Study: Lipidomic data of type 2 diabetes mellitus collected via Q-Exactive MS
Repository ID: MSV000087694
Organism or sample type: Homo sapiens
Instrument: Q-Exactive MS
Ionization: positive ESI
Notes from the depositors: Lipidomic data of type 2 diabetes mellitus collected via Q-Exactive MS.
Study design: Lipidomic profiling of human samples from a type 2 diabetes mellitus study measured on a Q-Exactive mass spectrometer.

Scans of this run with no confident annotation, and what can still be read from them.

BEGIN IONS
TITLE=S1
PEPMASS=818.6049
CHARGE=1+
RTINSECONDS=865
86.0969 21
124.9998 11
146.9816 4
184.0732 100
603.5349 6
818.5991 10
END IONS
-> Ion C48H85NO7P+, likely [M+H]+ of C48H84NO7P; structure open.
Fragment ions: 818.5991 = C48H85NO7P+ (precursor); 603.5349 = C39H71O4+; 184.0732 = C5H15NO4P+; 124.9998 = C2H6O4P+; 86.0969 = C5H12N+

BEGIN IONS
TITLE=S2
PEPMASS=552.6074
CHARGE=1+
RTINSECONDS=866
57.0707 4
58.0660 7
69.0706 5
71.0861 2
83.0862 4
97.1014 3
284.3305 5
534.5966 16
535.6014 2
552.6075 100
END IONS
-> Ion C37H78NO+, likely [M+H]+ of C37H77NO; structure open.
Candidates for C37H77NO [M+H]+, with the chance of each: CCCCCCCCCCCCCCCCCCN(C)CC(O)CCCCCCCCCCCCCCCC (in silico), p=0.12; something else, p=0.88
Fragment ions: 552.6075 = C37H78NO+ (precursor); 97.1014 = C7H13+; 83.0862 = C6H11+; 71.0861 = C5H11+; 69.0706 = C5H9+; 58.0660 = C3H8N+; 57.0707 = C4H9+

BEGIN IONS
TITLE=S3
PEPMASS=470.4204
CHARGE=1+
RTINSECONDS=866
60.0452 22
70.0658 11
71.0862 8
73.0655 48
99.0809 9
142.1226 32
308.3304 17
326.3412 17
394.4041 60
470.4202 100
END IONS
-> Ion C28H56NO4+, likely [M+H]+ of C28H55NO4; structure open.
Fragment ions: 470.4202 = C28H56NO4+ (precursor); 394.4041 = C26H52NO+ (C2H4O3 lost); 142.1226 = C8H16NO+; 99.0809 = C6H11O+; 73.0655 = C4H9O+; 71.0862 = C5H11+; 70.0658 = C4H8N+; 60.0452 = C2H6NO+

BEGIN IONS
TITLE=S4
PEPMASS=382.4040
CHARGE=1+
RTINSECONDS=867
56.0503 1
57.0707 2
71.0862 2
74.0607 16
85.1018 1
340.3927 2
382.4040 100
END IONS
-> [M+H]+ of C25H51NO; a weak lead is N-docosyl-N-methylacetamide, CCCCCCCCCCCCCCCCCCCCCCN(C)C(C)=O or something close to it.
Candidates for C25H51NO [M+H]+, with the chance of each: N-docosyl-N-methylacetamide, CCCCCCCCCCCCCCCCCCCCCCN(C)C(C)=O, p=0.69; something else, p=0.31
Fragment ions: 382.4040 = C25H52NO+ (precursor); 85.1018 = C6H13+; 74.0607 = C3H8NO+; 71.0862 = C5H11+; 57.0707 = C4H9+; 56.0503 = C3H6N+

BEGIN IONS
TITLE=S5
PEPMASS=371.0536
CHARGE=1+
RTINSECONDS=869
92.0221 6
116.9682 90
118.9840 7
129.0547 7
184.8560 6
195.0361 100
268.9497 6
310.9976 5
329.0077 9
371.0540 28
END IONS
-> Reads as metal adduct ion.

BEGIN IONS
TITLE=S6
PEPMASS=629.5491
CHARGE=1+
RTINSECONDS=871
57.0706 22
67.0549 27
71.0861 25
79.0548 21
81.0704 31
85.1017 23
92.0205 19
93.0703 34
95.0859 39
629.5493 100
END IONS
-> Tentative composition C41H73O4+.
Fragment ions: 629.5493 = C41H73O4+ (precursor); 95.0859 = C7H11+; 93.0703 = C7H9+; 85.1017 = C6H13+; 81.0704 = C6H9+; 79.0548 = C6H7+; 71.0861 = C5H11+; 67.0549 = C5H7+; 57.0706 = C4H9+

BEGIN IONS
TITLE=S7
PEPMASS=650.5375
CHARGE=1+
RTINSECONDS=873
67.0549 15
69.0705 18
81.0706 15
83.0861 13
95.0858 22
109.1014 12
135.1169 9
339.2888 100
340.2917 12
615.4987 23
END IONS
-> Ion formula C39H72NO6+; adduct and structure open.
Fragment ions: 615.4987 = C39H67O5+ (H2O + NH3 lost); 135.1169 = C10H15+; 109.1014 = C8H13+; 95.0858 = C7H11+; 83.0861 = C6H11+; 81.0706 = C6H9+; 69.0705 = C5H9+; 67.0549 = C5H7+

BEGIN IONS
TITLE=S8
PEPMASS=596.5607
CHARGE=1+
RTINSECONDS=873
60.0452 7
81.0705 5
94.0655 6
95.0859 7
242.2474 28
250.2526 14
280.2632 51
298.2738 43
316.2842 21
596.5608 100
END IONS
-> Tentative composition C37H74NO4+.

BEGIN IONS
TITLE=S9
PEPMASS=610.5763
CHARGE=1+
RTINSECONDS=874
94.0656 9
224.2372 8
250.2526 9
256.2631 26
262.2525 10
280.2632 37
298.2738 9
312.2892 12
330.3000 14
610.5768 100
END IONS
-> Tentative composition C38H76NO4+.

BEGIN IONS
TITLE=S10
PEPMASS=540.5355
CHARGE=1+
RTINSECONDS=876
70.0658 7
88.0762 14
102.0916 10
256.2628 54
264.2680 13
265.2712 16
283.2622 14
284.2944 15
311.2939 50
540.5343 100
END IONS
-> Ion formula C34H70NO3+; adduct and structure open.

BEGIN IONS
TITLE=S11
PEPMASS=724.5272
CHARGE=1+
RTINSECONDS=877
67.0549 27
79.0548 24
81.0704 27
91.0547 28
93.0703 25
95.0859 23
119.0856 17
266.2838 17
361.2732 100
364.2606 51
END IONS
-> Ion formula C41H75NO7P+; adduct and structure open. Likely class: Glycerophospholipids.
Fragment ions: 119.0856 = C9H11+; 95.0859 = C7H11+; 93.0703 = C7H9+; 91.0547 = C7H7+; 81.0704 = C6H9+; 79.0548 = C6H7+; 67.0549 = C5H7+

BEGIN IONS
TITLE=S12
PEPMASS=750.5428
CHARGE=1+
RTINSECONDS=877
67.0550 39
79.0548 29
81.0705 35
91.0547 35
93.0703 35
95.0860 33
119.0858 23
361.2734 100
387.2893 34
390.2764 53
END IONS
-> Ion formula C43H77NO7P+; adduct and structure open. Likely class: Glycerophospholipids.
Fragment ions: 390.2764 = C24H38O4+•; 387.2893 = C25H39O3+; 119.0858 = C9H11+; 95.0860 = C7H11+; 93.0703 = C7H9+; 91.0547 = C7H7+; 81.0705 = C6H9+; 79.0548 = C6H7+; 67.0550 = C5H7+

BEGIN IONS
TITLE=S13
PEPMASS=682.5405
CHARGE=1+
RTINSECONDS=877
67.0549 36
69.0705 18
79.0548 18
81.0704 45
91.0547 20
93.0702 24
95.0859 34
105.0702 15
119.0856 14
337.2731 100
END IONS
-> Ion formula C43H72NO5+; adduct and structure open.
Fragment ions: 119.0856 = C9H11+; 105.0702 = C8H9+; 95.0859 = C7H11+; 93.0702 = C7H9+; 91.0547 = C7H7+; 81.0704 = C6H9+; 79.0548 = C6H7+; 69.0705 = C5H9+; 67.0549 = C5H7+

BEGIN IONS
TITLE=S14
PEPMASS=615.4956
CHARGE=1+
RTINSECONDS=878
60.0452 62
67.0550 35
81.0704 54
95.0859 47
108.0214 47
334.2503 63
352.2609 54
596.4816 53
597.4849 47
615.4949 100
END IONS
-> Fragments with one fitting formula: 95.0859 C7H11+, 81.0704 C6H9+. Formula: undetermined. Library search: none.

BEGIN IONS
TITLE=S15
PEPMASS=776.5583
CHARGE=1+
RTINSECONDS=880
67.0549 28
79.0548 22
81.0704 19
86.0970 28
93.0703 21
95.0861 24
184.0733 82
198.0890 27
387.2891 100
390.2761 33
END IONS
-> Ion formula C45H79NO7P+; adduct and structure open. Likely class: Glycerophospholipids.
Fragment ions: 198.0890 = C6H17NO4P+; 184.0733 = C5H15NO4P+; 95.0861 = C7H11+; 93.0703 = C7H9+; 86.0970 = C5H12N+; 81.0704 = C6H9+; 79.0548 = C6H7+; 67.0549 = C5H7+

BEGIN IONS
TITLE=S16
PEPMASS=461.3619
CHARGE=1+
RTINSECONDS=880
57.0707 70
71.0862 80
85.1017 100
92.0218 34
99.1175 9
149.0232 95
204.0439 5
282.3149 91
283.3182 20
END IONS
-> [M+H]+ of C29H48O4; a weak lead is CC(C)CCCCCCCCOC(=O)c1ccccc1C(=O)OCCCCCCCC(C)C or something close to it.
Candidates for C29H48O4 [M+H]+, with the chance of each: CC(C)CCCCCCCCOC(=O)c1ccccc1C(=O)OCCCCCCCC(C)C, p=0.16; 1-O-decyl 2-O-undecyl benzene-1,2-dicarboxylate, CCCCCCCCCCCOC(=O)c1ccccc1C(=O)OCCCCCCCCCC, p=0.08; CC(C)CCCCCCCCCCOC(=O)c1ccccc1C(=O)OCCCCCC(C)C, p=0.05; 1-O-decyl 2-O-(9-methyldecyl) benzene-1,2-dicarboxylate, CCCCCCCCCCOC(=O)c1ccccc1C(=O)OCCCCCCCCC(C)C, p=0.04; 2-O-(8-methylnonyl) 1-O-undecyl benzene-1,2-dicarboxylate, CCCCCCCCCCCOC(=O)c1ccccc1C(=O)OCCCCCCCC(C)C, p=0.03; something else, p=0.64
Fragment ions: 149.0232 = C8H5O3+; 99.1175 = C7H15+; 85.1017 = C6H13+; 71.0862 = C5H11+; 57.0707 = C4H9+

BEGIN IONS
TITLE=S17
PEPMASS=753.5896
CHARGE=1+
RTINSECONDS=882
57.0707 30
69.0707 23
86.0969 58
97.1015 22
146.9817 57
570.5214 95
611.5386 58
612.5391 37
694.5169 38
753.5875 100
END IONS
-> Ion formula C41H83N2NaO6P+; adduct and structure open. Likely class: Sphingolipids.
Fragment ions: 753.5875 = C41H83N2NaO6P+ (precursor); 694.5169 = C38H74NNaO6P+ (C3H9N lost); 146.9817 = C2H5NaO4P+; 97.1015 = C7H13+; 86.0969 = C5H12N+; 69.0707 = C5H9+; 57.0707 = C4H9+

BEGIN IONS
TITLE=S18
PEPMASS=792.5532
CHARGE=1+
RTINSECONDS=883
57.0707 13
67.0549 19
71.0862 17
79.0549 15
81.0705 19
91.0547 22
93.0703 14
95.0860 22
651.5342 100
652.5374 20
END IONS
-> Ion formula C45H79NO8P+; adduct and structure open.
Fragment ions: 95.0860 = C7H11+; 93.0703 = C7H9+; 91.0547 = C7H7+; 81.0705 = C6H9+; 79.0549 = C6H7+; 71.0862 = C5H11+; 67.0549 = C5H7+; 57.0707 = C4H9+

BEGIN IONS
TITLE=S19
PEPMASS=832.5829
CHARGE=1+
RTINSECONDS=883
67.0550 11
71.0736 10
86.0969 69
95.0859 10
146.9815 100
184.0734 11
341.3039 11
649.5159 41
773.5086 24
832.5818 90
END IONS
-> Ion C46H84NNaO8P+, likely [M+Na]+ of C46H84NO8P; structure open.
Fragment ions: 832.5818 = C46H84NNaO8P+ (precursor); 146.9815 = C2H5NaO4P+; 95.0859 = C7H11+; 86.0969 = C5H12N+; 67.0550 = C5H7+

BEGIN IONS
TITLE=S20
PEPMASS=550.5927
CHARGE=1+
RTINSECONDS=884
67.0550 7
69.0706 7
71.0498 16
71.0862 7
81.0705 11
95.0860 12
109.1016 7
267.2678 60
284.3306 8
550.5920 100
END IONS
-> Ion formula C37H76NO+; adduct and structure open.

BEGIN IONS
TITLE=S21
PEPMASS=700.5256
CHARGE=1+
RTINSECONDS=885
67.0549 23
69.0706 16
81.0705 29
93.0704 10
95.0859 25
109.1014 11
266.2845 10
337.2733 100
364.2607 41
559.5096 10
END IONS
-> Ion formula C39H75NO7P+; adduct and structure open.
Fragment ions: 559.5096 = C37H67O3+; 364.2607 = C22H36O4+•; 266.2845 = C18H36N+; 109.1014 = C8H13+; 95.0859 = C7H11+; 93.0704 = C7H9+; 81.0705 = C6H9+; 69.0706 = C5H9+; 67.0549 = C5H7+

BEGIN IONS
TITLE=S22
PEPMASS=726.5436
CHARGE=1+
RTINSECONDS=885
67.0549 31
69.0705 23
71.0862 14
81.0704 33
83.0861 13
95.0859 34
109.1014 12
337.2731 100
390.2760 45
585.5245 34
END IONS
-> Ion formula C41H77NO7P+; adduct and structure open.
Fragment ions: 585.5245 = C39H69O3+; 109.1014 = C8H13+; 95.0859 = C7H11+; 83.0861 = C6H11+; 81.0704 = C6H9+; 71.0862 = C5H11+; 69.0705 = C5H9+; 67.0549 = C5H7+

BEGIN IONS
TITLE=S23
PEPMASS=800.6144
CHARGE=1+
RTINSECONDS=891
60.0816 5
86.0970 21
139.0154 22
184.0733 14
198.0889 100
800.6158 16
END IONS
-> [M]+ of C45H87NO8P; a weak lead is CCCCCCCCC=CCCCCCCCC(=O)OCC(COP(=O)(OC)OCC[N+](C)(C)C)OC(=O)CCCCCCCC=CCCCCCCCC or something close to it. Likely class: Glycerophospholipids.
Candidates for C45H87NO8P [M]+, with the chance of each: CCCCCCCCC=CCCCCCCCC(=O)OCC(COP(=O)(OC)OCC[N+](C)(C)C)OC(=O)CCCCCCCC=CCCCCCCCC, p=0.59; something else, p=0.41
Fragment ions: 800.6158 = C45H87NO8P+ (precursor); 198.0889 = C6H17NO4P+; 184.0733 = C5H15NO4P+; 139.0154 = C3H8O4P+; 86.0970 = C5H12N+; 60.0816 = C3H10N+

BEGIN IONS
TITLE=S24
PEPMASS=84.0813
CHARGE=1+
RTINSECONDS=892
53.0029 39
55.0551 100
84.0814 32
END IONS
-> Tentative composition C5H10N+.
Fragment ions: 84.0814 = C5H10N+ (precursor); 55.0551 = C4H7+ (CH3N lost)

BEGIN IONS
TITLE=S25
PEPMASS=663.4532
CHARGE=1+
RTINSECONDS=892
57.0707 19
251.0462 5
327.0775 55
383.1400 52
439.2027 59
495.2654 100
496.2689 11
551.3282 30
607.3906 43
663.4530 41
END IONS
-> Ion formula C42H64O4P+; adduct and structure open.

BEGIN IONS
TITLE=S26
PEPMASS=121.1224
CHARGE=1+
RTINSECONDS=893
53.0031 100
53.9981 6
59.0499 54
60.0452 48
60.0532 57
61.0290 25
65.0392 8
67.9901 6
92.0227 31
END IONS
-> Formula: undetermined. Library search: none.

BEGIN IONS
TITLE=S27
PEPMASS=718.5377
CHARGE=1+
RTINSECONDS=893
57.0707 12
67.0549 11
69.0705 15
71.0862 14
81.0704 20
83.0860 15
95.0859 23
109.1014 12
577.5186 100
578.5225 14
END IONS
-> Ion formula C39H77NO8P+; adduct and structure open.
Fragment ions: 109.1014 = C8H13+; 95.0859 = C7H11+; 83.0860 = C6H11+; 81.0704 = C6H9+; 71.0862 = C5H11+; 69.0705 = C5H9+; 67.0549 = C5H7+; 57.0707 = C4H9+

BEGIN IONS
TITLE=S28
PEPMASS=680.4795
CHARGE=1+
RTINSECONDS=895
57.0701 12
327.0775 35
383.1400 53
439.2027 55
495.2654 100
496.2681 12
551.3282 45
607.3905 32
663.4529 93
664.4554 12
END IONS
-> Ion formula C42H67NO4P+; adduct and structure open.

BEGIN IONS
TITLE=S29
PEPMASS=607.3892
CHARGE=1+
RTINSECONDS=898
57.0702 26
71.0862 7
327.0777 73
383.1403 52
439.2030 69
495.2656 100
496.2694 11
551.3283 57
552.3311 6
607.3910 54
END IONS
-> Ion C38H56O4P+, likely [M+H]+ of C38H55O4P; structure open.

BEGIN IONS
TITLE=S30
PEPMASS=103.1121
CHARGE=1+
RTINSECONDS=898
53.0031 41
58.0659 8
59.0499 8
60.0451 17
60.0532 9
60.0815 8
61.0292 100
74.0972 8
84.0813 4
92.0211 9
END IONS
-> Fragments with one fitting formula: 74.0972 C4H12N+, 60.0815 C3H10N+. Formula: undetermined. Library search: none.
